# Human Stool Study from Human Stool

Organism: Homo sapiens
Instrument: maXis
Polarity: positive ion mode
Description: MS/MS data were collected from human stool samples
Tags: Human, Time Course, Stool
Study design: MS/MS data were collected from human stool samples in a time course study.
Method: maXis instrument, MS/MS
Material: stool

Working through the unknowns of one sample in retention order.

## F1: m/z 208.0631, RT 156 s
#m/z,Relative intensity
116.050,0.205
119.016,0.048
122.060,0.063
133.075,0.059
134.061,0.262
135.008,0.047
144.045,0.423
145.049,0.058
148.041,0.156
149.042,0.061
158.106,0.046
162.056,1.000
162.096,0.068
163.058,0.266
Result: Tentative composition C7H14NO4S+. This spectrum alone may not be enough to confirm it.

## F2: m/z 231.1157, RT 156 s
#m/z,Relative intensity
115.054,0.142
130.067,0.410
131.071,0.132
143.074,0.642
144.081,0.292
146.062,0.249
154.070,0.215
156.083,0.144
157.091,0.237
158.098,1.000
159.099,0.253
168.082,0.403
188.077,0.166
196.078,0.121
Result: Mass differences fit H2O + NH3 to 196.078, C2H5NO2 to 156.083. No confident formula. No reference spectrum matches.

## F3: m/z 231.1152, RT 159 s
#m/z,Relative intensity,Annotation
118.065,0.199,C8H8N+
129.069,0.082,C10H9+
130.067,0.360,C9H8N+ indolylmethyl (quinolinium)
142.066,0.105,C10H8N+
143.075,0.680,
144.081,0.287,C10H10N+
146.063,0.135,
154.067,0.103,C11H8N+
156.080,0.136,C11H10N+
157.089,0.197,
158.098,1.000,C11H12N+
159.100,0.192,
168.082,0.357,C12H10N+
169.089,0.166,
Result: [M+H]+ of C13H14N2O2, probably Tetrahydroharman-3-carboxylic acid, CC1NC(C(=O)O)Cc2c1[nH]c1ccccc21. Likely class: Harmala alkaloids. Confidence 0.84.
Chance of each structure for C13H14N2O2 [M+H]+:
  Tetrahydroharman-3-carboxylic acid, CC1NC(C(=O)O)Cc2c1[nH]c1ccccc21 (84%)
  other (16%)

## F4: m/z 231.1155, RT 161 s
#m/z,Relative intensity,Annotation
117.059,0.103,
118.067,0.086,C8H8N+
130.066,0.374,C9H8N+ indolylmethyl (quinolinium)
131.069,0.098,
143.075,0.622,
144.081,0.221,
146.062,0.130,C9H8NO+
154.066,0.164,C11H8N+
156.083,0.139,
157.091,0.106,
158.098,1.000,C11H12N+
159.101,0.151,
167.072,0.137,
168.083,0.470,
Result: [M+H]+ of C13H14N2O2, probably Tetrahydroharman-3-carboxylic acid, CC1NC(C(=O)O)Cc2c1[nH]c1ccccc21. Likely class: Harmala alkaloids. Confidence 0.83.
Chance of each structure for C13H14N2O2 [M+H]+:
  Tetrahydroharman-3-carboxylic acid, CC1NC(C(=O)O)Cc2c1[nH]c1ccccc21 (83%)
  other (17%)

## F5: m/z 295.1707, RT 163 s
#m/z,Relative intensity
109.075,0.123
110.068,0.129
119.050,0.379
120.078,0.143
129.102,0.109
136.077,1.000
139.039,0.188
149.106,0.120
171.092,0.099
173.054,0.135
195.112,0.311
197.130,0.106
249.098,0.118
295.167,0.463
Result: No confident formula. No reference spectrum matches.

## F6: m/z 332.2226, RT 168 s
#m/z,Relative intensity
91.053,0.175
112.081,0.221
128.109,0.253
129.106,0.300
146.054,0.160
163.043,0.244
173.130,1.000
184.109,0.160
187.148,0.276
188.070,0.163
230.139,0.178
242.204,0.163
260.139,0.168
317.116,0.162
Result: No confident formula. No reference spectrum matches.

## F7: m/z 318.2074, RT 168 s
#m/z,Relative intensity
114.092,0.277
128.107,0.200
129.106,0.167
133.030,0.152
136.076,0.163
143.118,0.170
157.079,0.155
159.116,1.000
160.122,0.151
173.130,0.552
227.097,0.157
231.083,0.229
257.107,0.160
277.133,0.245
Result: Tentative composition C19H28NO3+. Much of the strong signal is not assigned to this ion.

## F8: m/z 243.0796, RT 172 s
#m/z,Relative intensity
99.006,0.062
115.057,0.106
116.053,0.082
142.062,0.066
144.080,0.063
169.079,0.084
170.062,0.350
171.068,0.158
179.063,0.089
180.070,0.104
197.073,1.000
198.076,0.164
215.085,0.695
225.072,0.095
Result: Likely calcium adduct ion: CaC10H16N2ONa+. Confidence 0.69.

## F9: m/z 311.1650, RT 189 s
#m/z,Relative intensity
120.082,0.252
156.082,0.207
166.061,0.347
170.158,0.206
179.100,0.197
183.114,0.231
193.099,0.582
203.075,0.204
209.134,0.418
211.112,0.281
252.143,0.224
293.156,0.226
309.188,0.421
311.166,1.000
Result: Mass differences fit H2O to 293.156. No confident formula. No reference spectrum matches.

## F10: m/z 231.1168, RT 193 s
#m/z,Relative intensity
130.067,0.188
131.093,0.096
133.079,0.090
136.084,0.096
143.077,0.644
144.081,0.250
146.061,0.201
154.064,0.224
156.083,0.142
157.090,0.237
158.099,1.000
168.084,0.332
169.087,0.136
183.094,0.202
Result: Candidate ion formulas, none certain: C10H19N2O2S+, score 0.81. If C10H19N2O2S+: fragment formulas: 183.094 C9H15N2S+, 168.084 C9H14NS+, 158.099 C8H16NS+, 156.083 C8H14NS+, 133.079 C5H13N2S+. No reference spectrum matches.

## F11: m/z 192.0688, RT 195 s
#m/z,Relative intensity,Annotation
117.061,0.047,
118.067,0.128,C5H12NS+
128.051,0.712,C6H10NS+
129.054,0.078,
132.048,0.115,C5H10NOS+
146.062,1.000,C6H12NOS+
147.066,0.162,
Result: Tentatively N-acetyl-dl-methionine, CSCCC(NC(C)=O)C(=O)O (C7H13NO3S, [M+H]+). Likely class: Carboxylic acids and derivatives. Confidence 0.51.
Chance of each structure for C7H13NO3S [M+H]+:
  N-acetyl-dl-methionine, CSCCC(NC(C)=O)C(=O)O (51%)
  CC(=O)CNC(CCS)C(=O)O (5%)
  other (44%)

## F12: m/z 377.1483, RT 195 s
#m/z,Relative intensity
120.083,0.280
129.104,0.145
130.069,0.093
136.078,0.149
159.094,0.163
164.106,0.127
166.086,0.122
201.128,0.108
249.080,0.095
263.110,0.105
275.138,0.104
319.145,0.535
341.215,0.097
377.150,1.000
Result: Tentative composition C17H21N4O6+. A better scan would help confirm this.

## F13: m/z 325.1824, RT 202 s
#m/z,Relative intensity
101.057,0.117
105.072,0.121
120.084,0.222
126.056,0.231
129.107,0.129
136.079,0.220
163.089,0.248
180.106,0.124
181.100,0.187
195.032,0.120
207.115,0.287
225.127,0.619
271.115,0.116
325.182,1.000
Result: No confident formula. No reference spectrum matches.

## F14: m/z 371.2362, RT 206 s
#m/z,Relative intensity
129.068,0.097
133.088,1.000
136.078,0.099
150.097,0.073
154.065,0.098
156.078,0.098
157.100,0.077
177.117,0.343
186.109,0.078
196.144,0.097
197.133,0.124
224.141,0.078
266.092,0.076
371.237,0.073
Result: Candidate ion formulas, none certain: C19H35N2O3S+, score 0.12. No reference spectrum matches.

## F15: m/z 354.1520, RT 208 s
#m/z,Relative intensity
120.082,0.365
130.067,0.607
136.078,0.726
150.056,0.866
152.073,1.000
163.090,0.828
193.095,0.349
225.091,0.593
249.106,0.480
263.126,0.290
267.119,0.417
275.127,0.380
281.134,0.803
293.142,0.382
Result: No confident formula. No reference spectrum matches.

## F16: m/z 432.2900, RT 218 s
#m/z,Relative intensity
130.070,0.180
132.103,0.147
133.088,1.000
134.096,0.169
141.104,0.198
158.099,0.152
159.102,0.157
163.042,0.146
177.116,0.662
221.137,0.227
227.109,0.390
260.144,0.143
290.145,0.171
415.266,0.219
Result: Mass differences fit NH3 to 415.266. Small ions: 141.104 C7H13N2O+. Candidate ion formulas, none certain: C21H42N3O4S+, score 0.48. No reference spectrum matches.

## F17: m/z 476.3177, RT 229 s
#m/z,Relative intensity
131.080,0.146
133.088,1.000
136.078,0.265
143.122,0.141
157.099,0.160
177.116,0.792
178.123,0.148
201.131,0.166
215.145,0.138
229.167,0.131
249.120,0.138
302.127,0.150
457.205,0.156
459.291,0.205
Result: Mass differences fit NH3 to 459.291. Small ions: 131.080 C5H11N2O2+. No confident formula. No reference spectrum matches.

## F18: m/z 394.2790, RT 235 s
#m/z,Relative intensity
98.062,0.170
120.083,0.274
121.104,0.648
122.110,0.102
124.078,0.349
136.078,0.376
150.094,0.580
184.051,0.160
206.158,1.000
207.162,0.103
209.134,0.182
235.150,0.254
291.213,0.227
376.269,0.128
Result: Mass differences fit H2O to 376.269. No confident formula. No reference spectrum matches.

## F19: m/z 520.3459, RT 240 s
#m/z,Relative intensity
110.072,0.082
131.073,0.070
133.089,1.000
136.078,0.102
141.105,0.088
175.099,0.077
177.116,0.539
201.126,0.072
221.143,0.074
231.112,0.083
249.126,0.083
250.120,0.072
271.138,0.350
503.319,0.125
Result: Mass differences fit NH3 to 503.319. No confident formula. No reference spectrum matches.

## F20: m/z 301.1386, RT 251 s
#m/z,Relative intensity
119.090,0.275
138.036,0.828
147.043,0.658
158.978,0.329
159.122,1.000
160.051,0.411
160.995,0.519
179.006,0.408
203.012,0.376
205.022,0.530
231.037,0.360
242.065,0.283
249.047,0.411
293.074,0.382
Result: Mass differences fit C3H9N to 242.065. No confident formula. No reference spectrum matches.

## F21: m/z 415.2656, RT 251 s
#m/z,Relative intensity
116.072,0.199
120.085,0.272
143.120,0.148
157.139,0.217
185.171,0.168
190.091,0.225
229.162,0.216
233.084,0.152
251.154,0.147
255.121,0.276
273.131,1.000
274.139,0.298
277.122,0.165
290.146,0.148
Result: Small ions: 143.120 C7H15N2O+, 116.072 C5H10NO2+. No confident formula. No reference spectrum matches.

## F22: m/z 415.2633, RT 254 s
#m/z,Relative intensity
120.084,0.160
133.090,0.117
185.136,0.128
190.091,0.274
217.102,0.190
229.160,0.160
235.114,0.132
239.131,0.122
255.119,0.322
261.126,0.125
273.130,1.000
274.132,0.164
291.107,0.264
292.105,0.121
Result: Candidate ion formulas, none certain: C21H39N2O4S+, score 0.08. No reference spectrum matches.

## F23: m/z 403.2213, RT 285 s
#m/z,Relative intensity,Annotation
105.075,0.277,
108.083,0.273,C7H10N+
129.104,0.503,C6H13N2O+
133.091,0.670,
166.091,0.292,
180.109,0.309,
189.052,0.408,C6H9N2O5+
196.093,0.448,
218.101,0.400,C9H16NO5+
233.078,0.275,
251.084,0.598,
277.100,0.423,
381.210,0.357,
403.221,1.000,precursor
Result: Tentative composition C22H31N2O5+. Another ion of the same compound would help confirm this. Confidence 0.60.

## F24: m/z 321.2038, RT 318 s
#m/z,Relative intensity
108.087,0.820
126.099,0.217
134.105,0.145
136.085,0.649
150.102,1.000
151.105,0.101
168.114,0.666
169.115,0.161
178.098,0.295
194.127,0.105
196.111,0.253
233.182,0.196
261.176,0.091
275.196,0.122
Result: No confident formula. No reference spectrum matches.

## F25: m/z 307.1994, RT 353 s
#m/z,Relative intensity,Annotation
122.096,0.701,C8H12N+
123.099,0.085,
126.089,0.046,
164.106,0.116,C10H14NO+
180.100,0.088,C10H14NO2+
182.117,1.000,C10H16NO2+
183.120,0.083,
247.178,0.152,
248.182,0.047,
Result: Tentative composition C17H27N2O3+. Confidence 0.51.

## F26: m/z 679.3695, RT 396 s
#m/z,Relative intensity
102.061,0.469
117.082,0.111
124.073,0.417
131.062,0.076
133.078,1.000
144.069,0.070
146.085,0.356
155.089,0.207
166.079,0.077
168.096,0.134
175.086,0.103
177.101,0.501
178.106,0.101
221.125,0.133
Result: No confident formula. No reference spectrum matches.

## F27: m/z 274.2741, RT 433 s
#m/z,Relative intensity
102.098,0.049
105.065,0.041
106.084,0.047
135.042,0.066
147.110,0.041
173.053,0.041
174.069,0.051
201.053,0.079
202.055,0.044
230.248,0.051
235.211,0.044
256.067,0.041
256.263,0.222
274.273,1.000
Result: Tentative composition C16H36NO2+.

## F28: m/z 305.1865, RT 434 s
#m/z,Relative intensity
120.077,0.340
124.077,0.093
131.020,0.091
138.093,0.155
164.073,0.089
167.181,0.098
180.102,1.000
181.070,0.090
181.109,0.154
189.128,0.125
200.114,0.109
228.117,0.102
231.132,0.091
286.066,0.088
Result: Small ions: 167.181 C12H23+. Candidate ion formulas, none certain: C17H25N2O3+, score 0.42. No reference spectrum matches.

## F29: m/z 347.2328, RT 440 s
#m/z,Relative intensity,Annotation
107.050,0.224,C7H7O+
130.063,0.259,
149.072,0.455,C8H9N2O+
150.055,0.199,C8H8NO2+
158.061,0.226,C10H8NO+
173.138,0.238,
174.055,0.267,C10H8NO2+
175.088,0.443,C10H11N2O+
218.081,0.936,C12H12NO3+
221.093,0.522,C11H13N2O3+
230.187,0.261,
287.211,0.346,C18H27N2O+
288.207,0.199,
347.234,1.000,precursor
Result: Ion C20H31N2O3+, likely [M+H]+ of C20H30N2O3; structure open. A better scan would help confirm this. Confidence 0.84.
